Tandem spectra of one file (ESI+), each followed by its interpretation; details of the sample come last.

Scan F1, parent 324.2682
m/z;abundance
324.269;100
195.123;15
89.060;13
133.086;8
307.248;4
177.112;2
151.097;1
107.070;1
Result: Low-mass fragments fit 107.070 C4H11O3+, 89.060 C4H9O2+. Formula: undetermined. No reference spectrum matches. Retention 9.6 min.

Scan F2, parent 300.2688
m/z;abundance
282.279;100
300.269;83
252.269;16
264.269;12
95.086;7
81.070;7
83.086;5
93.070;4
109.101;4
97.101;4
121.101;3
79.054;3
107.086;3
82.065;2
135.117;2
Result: Low-mass fragments fit 95.086 C7H11+, 81.070 C6H9+. Formula: undetermined. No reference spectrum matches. Retention 9.6 min.

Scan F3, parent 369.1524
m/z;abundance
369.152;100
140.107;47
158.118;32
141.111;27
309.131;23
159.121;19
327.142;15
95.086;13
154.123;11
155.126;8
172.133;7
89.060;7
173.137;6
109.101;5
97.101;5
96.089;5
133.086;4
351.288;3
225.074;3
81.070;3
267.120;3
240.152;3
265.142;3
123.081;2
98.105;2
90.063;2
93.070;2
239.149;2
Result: Losses from the precursor: C2H2O to 327.142, C2H4O2 to 309.131. C16H26NaO8+; most likely C16H26O8 as [M+Na]+. No structure assigned. Retention 9.7 min.

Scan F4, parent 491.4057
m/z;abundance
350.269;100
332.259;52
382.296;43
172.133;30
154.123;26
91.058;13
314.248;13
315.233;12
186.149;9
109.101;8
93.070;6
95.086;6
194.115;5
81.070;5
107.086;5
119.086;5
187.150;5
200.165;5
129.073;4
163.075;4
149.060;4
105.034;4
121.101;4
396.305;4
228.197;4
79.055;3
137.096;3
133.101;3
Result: Low-mass fragments fit 172.133 C9H18NO2+, 154.123 C9H16NO+, 119.086 C9H11+, 109.101 C8H13+, 107.086 C8H11+, 95.086 C7H11+, 93.070 C7H9+, 81.070 C6H9+. Formula: undetermined. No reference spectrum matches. Retention 10.1 min.

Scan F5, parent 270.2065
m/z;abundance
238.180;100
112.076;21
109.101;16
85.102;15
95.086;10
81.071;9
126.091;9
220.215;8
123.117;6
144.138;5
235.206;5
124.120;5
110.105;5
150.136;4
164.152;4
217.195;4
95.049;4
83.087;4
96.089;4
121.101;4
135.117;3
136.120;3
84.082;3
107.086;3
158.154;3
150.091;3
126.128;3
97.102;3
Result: Losses from the precursor: CH4O to 238.180. C15H28NO3+; most likely C15H27NO3 as [M+H]+. No structure assigned. Confidence 0.84. Retention 10.3 min.

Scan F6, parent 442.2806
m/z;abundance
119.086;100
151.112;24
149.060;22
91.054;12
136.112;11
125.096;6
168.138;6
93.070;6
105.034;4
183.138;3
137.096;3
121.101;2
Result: Best ion formula, uncertain: C23H40NO7+. This scan alone may not settle the call. Confidence 0.78. Retention 10.4 min.

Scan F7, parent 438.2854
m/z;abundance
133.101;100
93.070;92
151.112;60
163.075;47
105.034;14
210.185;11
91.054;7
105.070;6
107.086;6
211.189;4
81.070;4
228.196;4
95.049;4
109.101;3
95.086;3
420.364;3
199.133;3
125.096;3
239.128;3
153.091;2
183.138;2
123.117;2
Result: C24H40NO6+; most likely C24H36O6 as [M+NH4]+. No structure assigned. Confidence 0.85. Retention 10.6 min.

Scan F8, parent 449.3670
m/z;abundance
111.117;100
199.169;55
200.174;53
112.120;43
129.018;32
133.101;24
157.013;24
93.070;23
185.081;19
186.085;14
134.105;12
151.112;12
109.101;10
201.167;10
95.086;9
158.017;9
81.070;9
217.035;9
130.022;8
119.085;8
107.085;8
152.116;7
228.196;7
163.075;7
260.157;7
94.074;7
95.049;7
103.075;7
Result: Low-mass fragments fit 157.013 C6H5O5+, 151.112 C10H15O+, 133.101 C10H13+, 129.018 C5H5O4+, 111.117 C8H15+, 109.101 C8H13+, 95.086 C7H11+, 93.070 C7H9+. Formula: undetermined. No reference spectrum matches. Retention 10.9 min.

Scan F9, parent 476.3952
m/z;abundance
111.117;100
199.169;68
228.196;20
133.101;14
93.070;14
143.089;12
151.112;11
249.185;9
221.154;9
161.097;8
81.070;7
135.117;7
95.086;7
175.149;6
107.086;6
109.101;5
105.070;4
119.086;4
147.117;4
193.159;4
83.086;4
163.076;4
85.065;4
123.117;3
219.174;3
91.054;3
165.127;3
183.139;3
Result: Low-mass fragments fit 151.112 C10H15O+, 135.117 C10H15+, 133.101 C10H13+, 111.117 C8H15+, 107.086 C8H11+, 95.086 C7H11+, 93.070 C7H9+, 81.070 C6H9+. Formula candidates: C26H54NO6+ (95% of fragment height). The first would be C26H50O6 as [M+NH4]+. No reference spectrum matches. Retention 11.2 min.

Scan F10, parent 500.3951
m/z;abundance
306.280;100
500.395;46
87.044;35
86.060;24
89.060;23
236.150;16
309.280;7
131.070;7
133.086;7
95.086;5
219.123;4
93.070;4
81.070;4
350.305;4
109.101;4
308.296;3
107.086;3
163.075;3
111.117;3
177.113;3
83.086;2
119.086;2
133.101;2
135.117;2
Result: Composition C28H54NO6+; not identified further. This scan alone may not settle the call. Confidence 0.97. Retention 11.2 min.

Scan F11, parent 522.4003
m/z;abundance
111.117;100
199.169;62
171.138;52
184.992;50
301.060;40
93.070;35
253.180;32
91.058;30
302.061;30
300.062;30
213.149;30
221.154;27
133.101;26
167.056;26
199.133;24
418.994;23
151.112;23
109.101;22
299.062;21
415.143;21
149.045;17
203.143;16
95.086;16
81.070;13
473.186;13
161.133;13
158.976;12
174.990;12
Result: Best ion formula, uncertain: C27H56NO8+. Confidence 0.54. Retention 11.3 min.

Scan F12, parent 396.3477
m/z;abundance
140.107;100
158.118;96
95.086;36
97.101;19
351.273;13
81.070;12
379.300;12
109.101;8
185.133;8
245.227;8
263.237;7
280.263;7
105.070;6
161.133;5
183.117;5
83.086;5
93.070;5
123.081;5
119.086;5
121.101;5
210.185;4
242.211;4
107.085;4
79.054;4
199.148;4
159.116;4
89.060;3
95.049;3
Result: C24H46NO3+; most likely C24H45NO3 as [M+H]+. No structure assigned. Confidence 0.83. Retention 11.4 min.
Chance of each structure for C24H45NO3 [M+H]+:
4-[(hexadecanoylamino)methyl]cyclohexane-1-carboxylic acid, CCCCCCCCCCCCCCCC(=O)NCC1CCC(C(=O)O)CC1: 21%
not listed: 79%

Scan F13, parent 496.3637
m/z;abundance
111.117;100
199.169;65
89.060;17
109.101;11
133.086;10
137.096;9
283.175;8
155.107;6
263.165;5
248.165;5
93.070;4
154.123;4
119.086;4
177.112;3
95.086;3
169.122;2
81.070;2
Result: Best ion formula, uncertain: C28H50NO6+. This spectrum alone may not be enough to confirm it. Confidence 0.77. Retention 11.6 min.

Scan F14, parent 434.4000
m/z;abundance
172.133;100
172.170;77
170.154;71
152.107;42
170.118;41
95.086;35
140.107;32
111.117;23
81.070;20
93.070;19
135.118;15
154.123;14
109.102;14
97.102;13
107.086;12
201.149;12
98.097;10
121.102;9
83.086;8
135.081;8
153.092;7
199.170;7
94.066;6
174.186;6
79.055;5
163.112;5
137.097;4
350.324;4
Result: Best ion formula, uncertain: C28H52NO2+. This ion alone may not settle the call. Confidence 0.65. Retention 11.6 min.

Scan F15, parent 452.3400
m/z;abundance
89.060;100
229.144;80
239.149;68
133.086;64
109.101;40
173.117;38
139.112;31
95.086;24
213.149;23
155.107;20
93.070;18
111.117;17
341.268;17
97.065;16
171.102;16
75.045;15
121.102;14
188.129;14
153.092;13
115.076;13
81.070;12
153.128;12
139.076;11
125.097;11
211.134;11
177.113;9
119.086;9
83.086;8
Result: Low-mass fragments fit 173.117 C9H17O3+, 155.107 C9H15O2+, 139.112 C9H15O+, 133.086 C6H13O3+, 109.101 C8H13+, 95.086 C7H11+, 93.070 C7H9+, 89.060 C4H9O2+. Formula: undetermined. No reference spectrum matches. Retention 11.6 min.

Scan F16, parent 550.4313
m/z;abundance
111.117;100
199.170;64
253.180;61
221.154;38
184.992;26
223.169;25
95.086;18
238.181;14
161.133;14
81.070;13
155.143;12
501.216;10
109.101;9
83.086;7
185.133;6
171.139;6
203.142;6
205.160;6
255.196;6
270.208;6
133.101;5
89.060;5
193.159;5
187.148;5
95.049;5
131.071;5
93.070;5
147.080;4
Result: Low-mass fragments fit 161.133 C12H17+, 155.143 C10H19O+, 133.101 C10H13+, 111.117 C8H15+, 109.101 C8H13+, 95.086 C7H11+, 83.086 C6H11+, 81.070 C6H9+. Formula candidates: C29H60NO8+ (79% of fragment height). The first would be C29H56O8 as [M+NH4]+. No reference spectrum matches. Retention 11.6 min.

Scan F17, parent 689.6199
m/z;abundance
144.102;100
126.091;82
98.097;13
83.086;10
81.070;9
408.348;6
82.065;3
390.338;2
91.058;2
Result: Low-mass fragments fit 144.102 C7H14NO2+, 126.091 C7H12NO+, 98.097 C6H12N+, 83.086 C6H11+, 81.070 C6H9+. Formula candidates: C43H81N2O4+ (89% of fragment height). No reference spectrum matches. Retention 12.2 min.

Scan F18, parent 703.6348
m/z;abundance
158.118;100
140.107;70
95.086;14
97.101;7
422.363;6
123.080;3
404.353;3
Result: Low-mass fragments fit 158.118 C8H16NO2+, 140.107 C8H14NO+, 97.101 C7H13+, 95.086 C7H11+. Formula candidates: C44H83N2O4+ (100% of fragment height). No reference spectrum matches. Retention 12.9 min.

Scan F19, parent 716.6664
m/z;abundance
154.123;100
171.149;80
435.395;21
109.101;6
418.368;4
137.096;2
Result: Low-mass fragments fit 171.149 C9H19N2O+, 154.123 C9H16NO+, 109.101 C8H13+. Formula candidates: C45H86N3O3+ (97% of fragment height). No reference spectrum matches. Retention 12.9 min.

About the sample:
Source given for the study: environmental samples
Instrument: Q Exactive
Study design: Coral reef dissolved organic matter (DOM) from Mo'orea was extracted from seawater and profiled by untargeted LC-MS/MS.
Method: Q Exactive LC-MS/MS, PPL extract
Setting: coral reef, Mo'orea
Material: seawater DOM (PPL extract)
Dataset: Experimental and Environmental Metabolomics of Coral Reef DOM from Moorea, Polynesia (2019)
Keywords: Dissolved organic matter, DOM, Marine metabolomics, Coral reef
